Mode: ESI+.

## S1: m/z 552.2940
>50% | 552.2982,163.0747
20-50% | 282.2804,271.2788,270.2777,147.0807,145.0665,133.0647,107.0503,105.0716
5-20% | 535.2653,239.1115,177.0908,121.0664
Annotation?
Tentative composition C32H42NO7+. This scan alone may not settle the call. Estimated probability 0.74. It comes off at 9.0 min.

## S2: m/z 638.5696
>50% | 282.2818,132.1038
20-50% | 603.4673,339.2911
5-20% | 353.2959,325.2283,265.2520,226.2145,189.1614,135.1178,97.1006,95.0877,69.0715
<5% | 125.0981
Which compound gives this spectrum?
The ion is C39H76NO5+. This scan alone may not settle the call. Estimated probability 0.93. It comes off at 8.9 min.

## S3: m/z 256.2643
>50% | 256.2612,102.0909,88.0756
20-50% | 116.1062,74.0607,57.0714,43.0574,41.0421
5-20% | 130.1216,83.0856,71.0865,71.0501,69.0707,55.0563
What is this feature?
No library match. Tentative formulas, best first: C16H34NO+ (78% of fragment height). Top candidate: [M+H]+ of C16H33NO. Fragments with one fitting formula: 88.0756 C4H10NO+, 74.0607 C3H8NO+, 57.0714 C4H9+. It comes off at 8.7 min.

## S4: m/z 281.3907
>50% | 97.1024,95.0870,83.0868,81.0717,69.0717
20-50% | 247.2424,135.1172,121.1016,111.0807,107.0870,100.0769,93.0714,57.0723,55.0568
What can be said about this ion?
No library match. No confident formula. It comes off at 8.9 min.

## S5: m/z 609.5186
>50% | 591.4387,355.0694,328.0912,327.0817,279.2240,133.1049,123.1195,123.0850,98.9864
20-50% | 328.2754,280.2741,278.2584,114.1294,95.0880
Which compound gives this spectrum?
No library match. No confident formula. Fragments with one fitting formula: 114.1294 C7H16N+. It comes off at 9.0 min.

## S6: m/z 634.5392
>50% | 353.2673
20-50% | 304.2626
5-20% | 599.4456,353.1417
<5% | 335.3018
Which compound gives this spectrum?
Tentative composition C37H73NNaO5+. This ion alone may not settle the call. Estimated probability 0.79. It comes off at 8.9 min.

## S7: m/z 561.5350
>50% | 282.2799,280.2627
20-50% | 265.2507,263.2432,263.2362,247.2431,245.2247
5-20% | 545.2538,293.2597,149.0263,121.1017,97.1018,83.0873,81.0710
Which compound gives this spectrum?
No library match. Tentative formulas, best first: C36H69N2O2+ (86% of fragment height). Fragments with one fitting formula: 121.1017 C9H13+, 97.1018 C7H13+, 81.0710 C6H9+. It comes off at 8.8 min.

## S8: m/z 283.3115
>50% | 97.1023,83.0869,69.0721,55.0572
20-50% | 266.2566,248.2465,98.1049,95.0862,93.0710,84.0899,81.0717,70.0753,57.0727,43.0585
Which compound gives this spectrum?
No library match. No confident formula. Fragments with one fitting formula: 97.1023 C7H13+, 83.0869 C6H11+. It comes off at 8.8 min.

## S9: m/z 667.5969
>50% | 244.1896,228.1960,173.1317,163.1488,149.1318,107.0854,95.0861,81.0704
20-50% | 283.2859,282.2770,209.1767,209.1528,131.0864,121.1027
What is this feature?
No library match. Tentative formulas, best first: C40H79N2O5+ (95% of fragment height). Fragments with one fitting formula: 163.1488 C12H19+, 95.0861 C7H11+, 81.0704 C6H9+. It comes off at 8.9 min.

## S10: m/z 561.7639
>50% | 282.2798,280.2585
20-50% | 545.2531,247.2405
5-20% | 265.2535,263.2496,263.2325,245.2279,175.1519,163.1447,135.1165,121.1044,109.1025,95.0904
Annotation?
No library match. No confident formula. Fragments with one fitting formula: 109.1025 C8H13+. It comes off at 8.8 min.

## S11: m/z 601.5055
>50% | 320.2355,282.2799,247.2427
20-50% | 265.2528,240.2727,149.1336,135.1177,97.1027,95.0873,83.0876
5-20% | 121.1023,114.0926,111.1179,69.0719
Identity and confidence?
Tentative composition C36H70KN2O2+. This ion alone may not settle the call. Estimated probability 0.53. It comes off at 8.8 min.

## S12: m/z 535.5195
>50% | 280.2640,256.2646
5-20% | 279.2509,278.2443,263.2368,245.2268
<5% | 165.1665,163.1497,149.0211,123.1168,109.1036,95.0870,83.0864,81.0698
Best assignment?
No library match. Tentative formulas, best first: C34H67N2O2+ (73% of fragment height). Under C34H67N2O2+: peaks explained: 280.2640 C18H34NO+, 263.2368 C18H31O+, 256.2646 C16H34NO+, 245.2268 C18H29+, 81.0698 C6H9+. It comes off at 8.7 min.

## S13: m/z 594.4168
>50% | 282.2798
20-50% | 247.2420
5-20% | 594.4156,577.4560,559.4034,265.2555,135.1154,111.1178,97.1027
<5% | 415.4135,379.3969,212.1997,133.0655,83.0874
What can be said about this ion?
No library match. No confident formula. Fragments with one fitting formula: 111.1178 C8H15+, 97.1027 C7H13+. It comes off at 9.0 min.

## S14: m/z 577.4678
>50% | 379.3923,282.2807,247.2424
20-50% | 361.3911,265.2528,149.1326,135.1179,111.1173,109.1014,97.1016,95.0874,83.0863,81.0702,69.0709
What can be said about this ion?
The ion is C32H65O8+. This ion alone may not settle the call. Estimated probability 0.91. It comes off at 8.9 min.

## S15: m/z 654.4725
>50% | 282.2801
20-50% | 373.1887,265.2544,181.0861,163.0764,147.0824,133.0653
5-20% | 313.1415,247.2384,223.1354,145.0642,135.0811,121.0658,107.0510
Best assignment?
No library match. No confident formula. It comes off at 8.8 min.

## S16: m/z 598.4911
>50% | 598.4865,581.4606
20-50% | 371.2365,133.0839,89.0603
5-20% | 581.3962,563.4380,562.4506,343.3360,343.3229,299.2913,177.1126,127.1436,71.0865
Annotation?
C31H68NO9+; most likely C31H64O9 as [M+NH4]+. No structure assigned. Likely class: Organooxygen compounds. This scan alone may not settle the call. Estimated probability 0.91. It comes off at 9.0 min.
Ranked candidates for C31H64O9 [M+NH4]+: CCCCCCCCCCCCCCCOCCOCCOCCOCCOCCOCCOCCOCCO, p=44%; CC(C)CCCC(C)CCCC(C)CCOCCOCCOCCOCCOCCOCCOCCOCCO, p=5%; not listed, p=51%

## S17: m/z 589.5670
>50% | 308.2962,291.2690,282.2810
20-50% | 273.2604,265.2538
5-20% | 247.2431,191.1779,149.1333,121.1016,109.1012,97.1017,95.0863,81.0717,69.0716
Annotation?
C38H73N2O2+; most likely C38H72N2O2 as [M+H]+. No structure assigned. Estimated probability 0.71. It comes off at 8.9 min.

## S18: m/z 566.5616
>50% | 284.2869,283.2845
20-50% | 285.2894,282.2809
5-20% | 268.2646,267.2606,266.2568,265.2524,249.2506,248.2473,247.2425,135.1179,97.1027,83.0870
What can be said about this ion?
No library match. No confident formula. Fragments with one fitting formula: 135.1179 C10H15+, 97.1027 C7H13+, 83.0870 C6H11+. It comes off at 8.8 min.

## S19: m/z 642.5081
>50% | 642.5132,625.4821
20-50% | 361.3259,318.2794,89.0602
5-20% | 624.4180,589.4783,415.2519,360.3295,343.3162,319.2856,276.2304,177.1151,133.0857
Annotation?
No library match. No confident formula. Neutral losses: NH3 to 625.4821. Fragments with one fitting formula: 89.0602 C4H9O2+. It comes off at 8.9 min.

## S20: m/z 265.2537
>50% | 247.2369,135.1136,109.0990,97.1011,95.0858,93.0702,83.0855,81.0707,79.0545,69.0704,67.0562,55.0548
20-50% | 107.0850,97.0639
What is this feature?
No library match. Tentative formulas, best first: C18H33O+ (68% of fragment height). Fragments with one fitting formula: 95.0858 C7H11+, 83.0855 C6H11+, 81.0707 C6H9+. It comes off at 8.9 min.

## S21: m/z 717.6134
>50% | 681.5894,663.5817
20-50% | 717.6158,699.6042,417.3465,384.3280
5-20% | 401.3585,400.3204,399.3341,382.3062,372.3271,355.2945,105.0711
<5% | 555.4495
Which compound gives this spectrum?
C44H81N2O5+; most likely C44H80N2O5 as [M+H]+. No structure assigned. Estimated probability 0.73. It comes off at 8.9 min.

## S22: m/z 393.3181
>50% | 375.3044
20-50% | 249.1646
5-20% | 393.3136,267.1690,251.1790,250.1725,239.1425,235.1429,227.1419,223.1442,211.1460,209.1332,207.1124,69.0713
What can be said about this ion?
Tentative composition C28H41O+. Estimated probability 0.58. It comes off at 8.9 min.
Ranked candidates: Citreoanthrasteroide B, Cc1c2c(cc3c1CC(O)CC3)C1CCC(C(C)C=CC(C)C(C)C)C1(C)C=C2 as [M+H]+, p=14%; ergosta-7,9(11),22-trien-3beta,5beta,6beta-triol, CC(C)C(C)C=CC(C)C1CCC2C3=CC(O)C4(O)CC(O)CCC4(C)C3=CCC21C as [M+H-2H2O]+, p=10%; not listed, p=76%

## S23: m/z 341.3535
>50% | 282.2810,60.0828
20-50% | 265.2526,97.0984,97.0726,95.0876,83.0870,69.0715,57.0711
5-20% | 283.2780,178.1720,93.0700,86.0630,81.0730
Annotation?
C21H45N2O+; most likely C21H44N2O as [M+H]+. No structure assigned. It comes off at 8.8 min.

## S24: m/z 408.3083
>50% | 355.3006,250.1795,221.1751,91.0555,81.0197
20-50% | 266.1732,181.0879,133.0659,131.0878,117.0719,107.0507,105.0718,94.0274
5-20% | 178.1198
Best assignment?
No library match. No confident formula. It comes off at 9.0 min.

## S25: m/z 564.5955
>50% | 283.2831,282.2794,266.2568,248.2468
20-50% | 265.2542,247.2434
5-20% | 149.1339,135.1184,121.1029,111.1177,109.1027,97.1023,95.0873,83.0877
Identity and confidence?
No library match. No confident formula. Fragments with one fitting formula: 149.1339 C11H17+, 135.1184 C10H15+, 97.1023 C7H13+. It comes off at 8.8 min.

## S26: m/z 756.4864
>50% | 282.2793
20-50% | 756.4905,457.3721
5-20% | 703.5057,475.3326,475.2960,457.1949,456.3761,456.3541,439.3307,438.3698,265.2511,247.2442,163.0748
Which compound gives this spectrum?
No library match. Tentative formulas, best first: C40H71NO10P+ (96% of fragment height). It comes off at 9.0 min.

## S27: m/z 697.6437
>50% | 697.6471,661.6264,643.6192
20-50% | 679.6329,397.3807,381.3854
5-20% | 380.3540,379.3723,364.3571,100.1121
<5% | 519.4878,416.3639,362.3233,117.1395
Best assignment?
Fragment formulas: 679.6329 C42H83N2O4+, 661.6264 C42H81N2O3+. C42H85N2O5+; most likely C42H84N2O5 as [M+H]+. No structure assigned. Estimated probability 0.85. It comes off at 8.9 min.

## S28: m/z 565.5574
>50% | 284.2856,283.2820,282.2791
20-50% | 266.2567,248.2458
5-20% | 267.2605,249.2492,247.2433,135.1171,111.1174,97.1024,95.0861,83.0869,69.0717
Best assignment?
Tentative composition C36H71N2O2+. The selected precursor is its M+2 isotope peak. It comes off at 8.8 min.

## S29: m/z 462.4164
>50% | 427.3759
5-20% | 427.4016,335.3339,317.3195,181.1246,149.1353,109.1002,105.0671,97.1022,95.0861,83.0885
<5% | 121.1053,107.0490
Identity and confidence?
A weak lead: MG 23:0;O, C26H52O5, [M+NH4]+. Estimated probability 0.53. It comes off at 9.0 min.

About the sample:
Source given for the study: unidentified soil organisms
Instrument: TripleTOF 5600
Method: positive mode, TripleTOF 5600
Material: soil
Project: Nitrogen deposition soil samples
Keywords: untargeted soil metabolomics
Accession: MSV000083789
